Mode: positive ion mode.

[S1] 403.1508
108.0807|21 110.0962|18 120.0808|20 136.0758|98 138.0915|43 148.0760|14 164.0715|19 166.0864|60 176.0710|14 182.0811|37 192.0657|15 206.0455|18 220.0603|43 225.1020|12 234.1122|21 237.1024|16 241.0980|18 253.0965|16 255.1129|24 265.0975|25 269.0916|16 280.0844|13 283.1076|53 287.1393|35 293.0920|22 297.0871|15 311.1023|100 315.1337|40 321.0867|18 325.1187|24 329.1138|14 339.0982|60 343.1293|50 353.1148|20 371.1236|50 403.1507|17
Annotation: Likely formula C20H22N2O7 ([M+H]+, ion C20H23N2O7+). Retention 170 s.
Peaks: 108.0807 = C7H10N+ | 110.0962 = C7H12N+ | 120.0808 = C8H10N+ | 136.0758 = C8H10NO+ | 138.0915 = C8H12NO+ | 148.0760 = C9H10NO+ | 164.0715 = C9H10NO2+ | 166.0864 = C9H12NO2+ | 176.0710 = C10H10NO2+ | 182.0811 = C9H12NO3+ | 192.0657 = C10H10NO3+ | 206.0455 = C10H8NO4+ | 220.0603 = C11H10NO4+ | 225.1020 = C14H13N2O+ | 234.1122 = C13H16NO3+ | 237.1024 = C15H13N2O+ | 241.0980 = C14H13N2O2+ | 253.0965 = C15H13N2O2+ | 255.1129 = C15H15N2O2+ | 265.0975 = C16H13N2O2+ | 269.0916 = C15H13N2O3+ | 280.0844 = C16H12N2O3+• | 283.1076 = C16H15N2O3+ | 287.1393 = C16H19N2O3+ | 293.0920 = C17H13N2O3+ | 297.0871 = C16H13N2O4+ | 311.1023 = C17H15N2O4+ (loss of C3H8O3) | 315.1337 = C17H19N2O4+ (loss of C3H4O3) | 321.0867 = C18H13N2O4+ (loss of C2H10O3) | 325.1187 = C18H17N2O4+ (loss of C2H6O3) | 329.1138 = C17H17N2O5+ (loss of C3H6O2) | 339.0982 = C18H15N2O5+ (loss of C2H8O2) | 343.1293 = C18H19N2O5+ (loss of C2H4O2) | 353.1148 = C19H17N2O5+ (loss of CH6O2) | 371.1236 = C19H19N2O6+ (loss of CH4O) | 403.1507 = C20H23N2O7+ (precursor)

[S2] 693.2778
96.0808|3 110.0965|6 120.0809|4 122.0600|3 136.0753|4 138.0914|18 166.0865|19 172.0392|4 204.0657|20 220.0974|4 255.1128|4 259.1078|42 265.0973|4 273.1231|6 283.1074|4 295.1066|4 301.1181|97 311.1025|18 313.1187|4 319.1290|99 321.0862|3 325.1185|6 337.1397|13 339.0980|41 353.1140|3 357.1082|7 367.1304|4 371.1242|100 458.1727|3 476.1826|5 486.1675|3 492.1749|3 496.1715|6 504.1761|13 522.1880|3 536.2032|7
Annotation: Likely formula C35H40N4O11 ([M+H]+, ion C35H41N4O11+). Retention 170 s.
Peaks: 110.0965 = C7H12N+ | 120.0809 = C8H10N+ | 138.0914 = C8H12NO+ | 166.0865 = C9H12NO2+ | 204.0657 = C11H10NO3+ | 259.1078 = C14H15N2O3+ | 265.0973 = C16H13N2O2+ | 273.1231 = C15H17N2O3+ | 283.1074 = C16H15N2O3+ | 301.1181 = C16H17N2O4+ | 311.1025 = C17H15N2O4+ | 313.1187 = C17H17N2O4+ | 319.1290 = C16H19N2O5+ | 325.1185 = C18H17N2O4+ | 337.1397 = C16H21N2O6+ | 339.0980 = C18H15N2O5+ | 357.1082 = C18H17N2O6+ | 371.1242 = C19H19N2O6+ | 476.1826 = C26H26N3O6+ | 496.1715 = C25H26N3O8+ | 504.1761 = C27H26N3O7+ | 536.2032 = C28H30N3O8+

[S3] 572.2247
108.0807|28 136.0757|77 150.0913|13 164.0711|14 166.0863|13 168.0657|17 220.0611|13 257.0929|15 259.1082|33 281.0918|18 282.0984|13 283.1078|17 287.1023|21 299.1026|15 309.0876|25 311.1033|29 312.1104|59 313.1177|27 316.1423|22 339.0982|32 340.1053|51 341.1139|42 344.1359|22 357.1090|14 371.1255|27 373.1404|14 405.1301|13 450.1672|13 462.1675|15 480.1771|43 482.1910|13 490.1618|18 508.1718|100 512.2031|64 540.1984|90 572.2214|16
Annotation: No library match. Formula candidates: C28H34N3O10+, score 0.17. Losses from the precursor: CH4O to 540.1984, C2H4O2 to 512.2031. By mass alone: 168.0657 C8H10NO3+, 150.0913 C9H12NO+, 136.0757 C8H10NO+, 108.0807 C7H10N+. Retention 171 s.

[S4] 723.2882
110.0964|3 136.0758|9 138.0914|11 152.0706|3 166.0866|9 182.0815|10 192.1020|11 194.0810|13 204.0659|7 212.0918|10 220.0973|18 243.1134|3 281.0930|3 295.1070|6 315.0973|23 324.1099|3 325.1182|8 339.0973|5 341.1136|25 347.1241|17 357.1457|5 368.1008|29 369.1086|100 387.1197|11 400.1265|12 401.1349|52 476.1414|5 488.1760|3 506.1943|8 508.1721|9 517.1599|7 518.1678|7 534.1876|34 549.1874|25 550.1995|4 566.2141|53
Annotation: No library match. Formula candidates: C36H43N4O12+, score 0.10. By mass alone: 138.0914 C8H12NO+, 136.0758 C8H10NO+. Retention 172 s.

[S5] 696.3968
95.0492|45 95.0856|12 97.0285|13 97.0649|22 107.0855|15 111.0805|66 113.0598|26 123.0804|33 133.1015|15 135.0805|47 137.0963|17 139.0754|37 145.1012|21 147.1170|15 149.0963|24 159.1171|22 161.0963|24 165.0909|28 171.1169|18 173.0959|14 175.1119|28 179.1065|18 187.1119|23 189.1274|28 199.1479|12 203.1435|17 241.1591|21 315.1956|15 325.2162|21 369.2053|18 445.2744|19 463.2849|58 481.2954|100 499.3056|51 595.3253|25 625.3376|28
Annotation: Likely formula C36H54O12 ([M+NH4]+, ion C36H58NO12+). Likely class: Steroids and steroid derivatives. Retention 173 s.
Ranked candidates for C36H54O12 [M+NH4]+: arvenin III, CC(C)(O)C=CC(=O)C(C)(O)C1C(O)CC2(C)C3CC=C4C(CC(OC5OC(CO)C(O)C(O)C5O)C(=O)C4(C)C)C3(C)C(=O)CC12C 12% | not listed 88%
Peaks: 95.0492 = C6H7O+ | 95.0856 = C7H11+ | 97.0285 = C5H5O2+ | 97.0649 = C6H9O+ | 107.0855 = C8H11+ | 111.0805 = C7H11O+ | 113.0598 = C6H9O2+ | 123.0804 = C8H11O+ | 133.1015 = C10H13+ | 135.0805 = C9H11O+ | 137.0963 = C9H13O+ | 139.0754 = C8H11O2+ | 145.1012 = C11H13+ | 147.1170 = C11H15+ | 149.0963 = C10H13O+ | 159.1171 = C12H15+ | 161.0963 = C11H13O+ | 165.0909 = C10H13O2+ | 171.1169 = C13H15+ | 173.0959 = C12H13O+ | 175.1119 = C12H15O+ | 179.1065 = C11H15O2+ | 187.1119 = C13H15O+ | 189.1274 = C13H17O+ | 199.1479 = C15H19+ | 203.1435 = C14H19O+ | 241.1591 = C17H21O+ | 315.1956 = C20H27O3+ | 325.2162 = C22H29O2+ | 369.2053 = C23H29O4+ | 499.3056 = C30H43O6+ | 595.3253 = C35H47O8+ | 625.3376 = C36H49O9+ (loss of H9NO3)

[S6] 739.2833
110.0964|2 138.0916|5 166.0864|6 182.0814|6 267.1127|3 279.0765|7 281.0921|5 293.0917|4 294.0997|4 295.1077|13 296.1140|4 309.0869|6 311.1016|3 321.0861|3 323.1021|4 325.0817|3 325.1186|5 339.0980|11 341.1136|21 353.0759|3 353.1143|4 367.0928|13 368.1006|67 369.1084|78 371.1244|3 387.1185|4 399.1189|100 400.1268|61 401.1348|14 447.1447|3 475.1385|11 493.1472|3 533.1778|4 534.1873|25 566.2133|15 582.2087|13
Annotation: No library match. Formula candidates: C36H43N4O13+, score 0.09. Retention 174 s.

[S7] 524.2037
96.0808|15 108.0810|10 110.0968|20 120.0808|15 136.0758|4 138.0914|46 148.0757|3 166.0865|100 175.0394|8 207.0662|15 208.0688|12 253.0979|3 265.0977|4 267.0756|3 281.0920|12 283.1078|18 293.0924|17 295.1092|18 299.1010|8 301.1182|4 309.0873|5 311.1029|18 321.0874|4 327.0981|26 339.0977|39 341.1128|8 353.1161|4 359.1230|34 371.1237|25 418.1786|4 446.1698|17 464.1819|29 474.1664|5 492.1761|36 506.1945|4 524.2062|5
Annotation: Likely formula C27H29N3O8 ([M+H]+, ion C27H30N3O8+). Retention 175 s.
Peaks: 96.0808 = C6H10N+ | 108.0810 = C7H10N+ | 110.0968 = C7H12N+ | 120.0808 = C8H10N+ | 136.0758 = C8H10NO+ | 138.0914 = C8H12NO+ | 166.0865 = C9H12NO2+ | 175.0394 = C10H7O3+ | 207.0662 = C11H11O4+ | 265.0977 = C16H13N2O2+ | 281.0920 = C16H13N2O3+ | 283.1078 = C16H15N2O3+ | 293.0924 = C17H13N2O3+ | 295.1092 = C17H15N2O3+ | 309.0873 = C17H13N2O4+ | 311.1029 = C17H15N2O4+ | 327.0981 = C17H15N2O5+ | 339.0977 = C18H15N2O5+ | 341.1128 = C18H17N2O5+ | 359.1230 = C18H19N2O6+ | 371.1237 = C19H19N2O6+ | 446.1698 = C25H24N3O5+ (loss of C2H6O3) | 464.1819 = C25H26N3O6+ (loss of C2H4O2) | 474.1664 = C26H24N3O6+ (loss of CH6O2) | 492.1761 = C26H26N3O7+ (loss of CH4O) | 506.1945 = C27H28N3O7+ (loss of H2O) | 524.2062 = C27H30N3O8+ (precursor)

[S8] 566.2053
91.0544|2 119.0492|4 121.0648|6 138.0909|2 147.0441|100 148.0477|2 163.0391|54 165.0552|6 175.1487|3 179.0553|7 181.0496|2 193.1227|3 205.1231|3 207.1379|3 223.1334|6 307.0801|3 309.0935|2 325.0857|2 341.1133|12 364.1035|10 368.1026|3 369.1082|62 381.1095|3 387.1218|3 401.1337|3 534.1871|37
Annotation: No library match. Formula candidates: C27H36NO10S+, score 0.08. By mass alone: 121.0648 C8H9O+. Retention 175 s.

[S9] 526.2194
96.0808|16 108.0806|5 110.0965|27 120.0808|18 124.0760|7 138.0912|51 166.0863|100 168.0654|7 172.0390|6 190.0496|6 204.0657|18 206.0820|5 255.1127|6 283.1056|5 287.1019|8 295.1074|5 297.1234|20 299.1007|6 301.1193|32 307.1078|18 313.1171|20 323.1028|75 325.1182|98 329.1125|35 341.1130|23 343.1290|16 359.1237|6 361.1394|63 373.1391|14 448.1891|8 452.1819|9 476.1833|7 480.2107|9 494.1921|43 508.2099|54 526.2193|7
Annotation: Likely formula C27H31N3O8 ([M+H]+, ion C27H32N3O8+). Retention 176 s.
Peaks: 96.0808 = C6H10N+ | 108.0806 = C7H10N+ | 110.0965 = C7H12N+ | 120.0808 = C8H10N+ | 124.0760 = C7H10NO+ | 138.0912 = C8H12NO+ | 166.0863 = C9H12NO2+ | 168.0654 = C8H10NO3+ | 172.0390 = C10H6NO2+ | 190.0496 = C10H8NO3+ | 204.0657 = C11H10NO3+ | 206.0820 = C11H12NO3+ | 255.1127 = C15H15N2O2+ | 287.1019 = C15H15N2O4+ | 295.1074 = C17H15N2O3+ | 297.1234 = C17H17N2O3+ | 301.1193 = C16H17N2O4+ | 307.1078 = C18H15N2O3+ | 313.1171 = C14H19NO7+• | 323.1028 = C18H15N2O4+ | 325.1182 = C18H17N2O4+ | 329.1125 = C17H17N2O5+ | 341.1130 = C18H17N2O5+ | 343.1290 = C18H19N2O5+ | 359.1237 = C18H19N2O6+ | 361.1394 = C18H21N2O6+ | 373.1391 = C19H21N2O6+ | 452.1819 = C24H26N3O6+ (loss of C3H6O2) | 476.1833 = C26H26N3O6+ (loss of CH6O2) | 494.1921 = C26H28N3O7+ (loss of CH4O) | 508.2099 = C27H30N3O7+ (loss of H2O) | 526.2193 = C27H32N3O8+ (precursor)

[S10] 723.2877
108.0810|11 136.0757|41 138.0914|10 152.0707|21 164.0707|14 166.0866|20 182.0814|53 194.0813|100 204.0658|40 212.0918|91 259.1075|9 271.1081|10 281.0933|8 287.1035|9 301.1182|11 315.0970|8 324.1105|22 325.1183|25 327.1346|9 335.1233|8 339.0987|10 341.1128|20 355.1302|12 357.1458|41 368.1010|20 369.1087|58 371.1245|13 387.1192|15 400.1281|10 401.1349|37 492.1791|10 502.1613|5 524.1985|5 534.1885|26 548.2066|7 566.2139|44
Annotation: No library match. Formula: undetermined. By mass alone: 166.0866 C9H12NO2+, 152.0707 C8H10NO2+, 138.0914 C8H12NO+, 136.0757 C8H10NO+, 108.0810 C7H10N+. Retention 177 s.

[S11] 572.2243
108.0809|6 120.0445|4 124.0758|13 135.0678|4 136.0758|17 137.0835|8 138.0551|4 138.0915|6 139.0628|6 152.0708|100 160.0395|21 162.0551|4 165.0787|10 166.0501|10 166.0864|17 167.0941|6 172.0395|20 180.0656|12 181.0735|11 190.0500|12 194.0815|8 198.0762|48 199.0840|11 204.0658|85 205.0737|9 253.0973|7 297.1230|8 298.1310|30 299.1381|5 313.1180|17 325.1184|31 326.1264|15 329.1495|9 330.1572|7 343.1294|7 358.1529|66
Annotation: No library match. Formula candidates: C28H34N3O10+, score 0.17. By mass alone: 152.0708 C8H10NO2+, 138.0915 C8H12NO+, 136.0758 C8H10NO+, 124.0758 C7H10NO+, 108.0809 C7H10N+. Retention 178 s.

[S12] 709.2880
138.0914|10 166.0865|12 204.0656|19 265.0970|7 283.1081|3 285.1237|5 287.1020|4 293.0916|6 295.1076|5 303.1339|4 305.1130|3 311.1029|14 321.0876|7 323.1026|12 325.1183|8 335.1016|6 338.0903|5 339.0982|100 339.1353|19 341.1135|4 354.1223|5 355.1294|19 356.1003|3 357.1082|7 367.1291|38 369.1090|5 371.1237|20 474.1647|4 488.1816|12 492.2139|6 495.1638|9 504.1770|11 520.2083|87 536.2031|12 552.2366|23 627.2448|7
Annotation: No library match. Formula candidates: C39H41N4O9+, score 0.10. By mass alone: 138.0914 C8H12NO+. Retention 179 s.

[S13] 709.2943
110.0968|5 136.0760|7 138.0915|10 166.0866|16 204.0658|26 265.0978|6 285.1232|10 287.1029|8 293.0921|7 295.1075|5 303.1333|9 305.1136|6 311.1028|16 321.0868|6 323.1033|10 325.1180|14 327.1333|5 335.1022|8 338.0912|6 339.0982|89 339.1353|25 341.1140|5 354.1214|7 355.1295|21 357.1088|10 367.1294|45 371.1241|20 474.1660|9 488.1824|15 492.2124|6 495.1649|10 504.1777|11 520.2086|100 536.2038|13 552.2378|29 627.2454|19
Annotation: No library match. Formula: undetermined. By mass alone: 138.0915 C8H12NO+, 136.0760 C8H10NO+. Retention 180 s.

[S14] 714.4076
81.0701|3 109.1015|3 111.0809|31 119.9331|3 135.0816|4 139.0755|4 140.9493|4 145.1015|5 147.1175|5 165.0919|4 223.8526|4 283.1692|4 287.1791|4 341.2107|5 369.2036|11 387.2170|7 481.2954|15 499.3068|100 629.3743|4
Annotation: Likely formula C36H56O13 ([M+NH4]+, ion C36H60NO13+). Retention 181 s.

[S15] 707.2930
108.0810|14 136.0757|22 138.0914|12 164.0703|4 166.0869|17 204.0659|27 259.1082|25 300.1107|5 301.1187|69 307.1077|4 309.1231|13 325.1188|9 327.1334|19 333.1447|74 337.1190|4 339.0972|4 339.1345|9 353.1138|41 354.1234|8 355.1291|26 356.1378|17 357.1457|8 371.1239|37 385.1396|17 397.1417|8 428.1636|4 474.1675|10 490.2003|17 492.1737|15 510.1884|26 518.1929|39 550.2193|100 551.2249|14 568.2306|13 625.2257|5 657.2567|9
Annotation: Ion formula probably C36H43N4O11+. A better scan would help confirm this. Retention 182 s.
Peaks: 108.0810 = C7H10N+ | 136.0757 = C8H10NO+ | 138.0914 = C8H12NO+ | 164.0703 = C9H10NO2+ | 166.0869 = C9H12NO2+ | 204.0659 = C11H10NO3+ | 259.1082 = C14H15N2O3+ | 301.1187 = C16H17N2O4+ | 307.1077 = C18H15N2O3+ | 309.1231 = C18H17N2O3+ | 325.1188 = C18H17N2O4+ | 327.1334 = C18H19N2O4+ | 333.1447 = C17H21N2O5+ | 337.1190 = C19H17N2O4+ | 339.0972 = C18H15N2O5+ | 339.1345 = C19H19N2O4+ | 353.1138 = C19H17N2O5+ | 354.1234 = C22H16N3O2+ | 355.1291 = C19H19N2O5+ | 356.1378 = C19H20N2O5+• | 357.1457 = C19H21N2O5+ | 371.1239 = C19H19N2O6+ | 385.1396 = C20H21N2O6+ | 474.1675 = C26H24N3O6+ | 490.2003 = C29H30O7+• | 492.1737 = C23H28N2O10+• | 510.1884 = C26H28N3O8+ | 518.1929 = C28H28N3O7+ | 550.2193 = C29H32N3O8+ | 568.2306 = C29H34N3O9+ | 657.2567 = C35H37N4O9+ (loss of CH6O2)

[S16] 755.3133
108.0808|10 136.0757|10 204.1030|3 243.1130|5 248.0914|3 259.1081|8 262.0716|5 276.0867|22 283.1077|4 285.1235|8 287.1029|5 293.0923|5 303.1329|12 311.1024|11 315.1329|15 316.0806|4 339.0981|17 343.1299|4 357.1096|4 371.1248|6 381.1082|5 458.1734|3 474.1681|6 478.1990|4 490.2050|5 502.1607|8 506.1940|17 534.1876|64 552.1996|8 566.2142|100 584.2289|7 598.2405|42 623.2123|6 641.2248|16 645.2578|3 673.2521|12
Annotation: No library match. Formula: undetermined. By mass alone: 136.0757 C8H10NO+, 108.0808 C7H10N+. Retention 184 s.

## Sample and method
Sample origin: Cucumis melo
Acquired on: q-exactive
Study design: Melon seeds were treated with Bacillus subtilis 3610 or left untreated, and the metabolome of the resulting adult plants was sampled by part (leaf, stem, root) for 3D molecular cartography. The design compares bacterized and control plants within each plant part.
Material: leaf
Treatment: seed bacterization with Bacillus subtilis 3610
Time: 45 days plant
Project: Bacterized plants 2 - control and 3610
Repository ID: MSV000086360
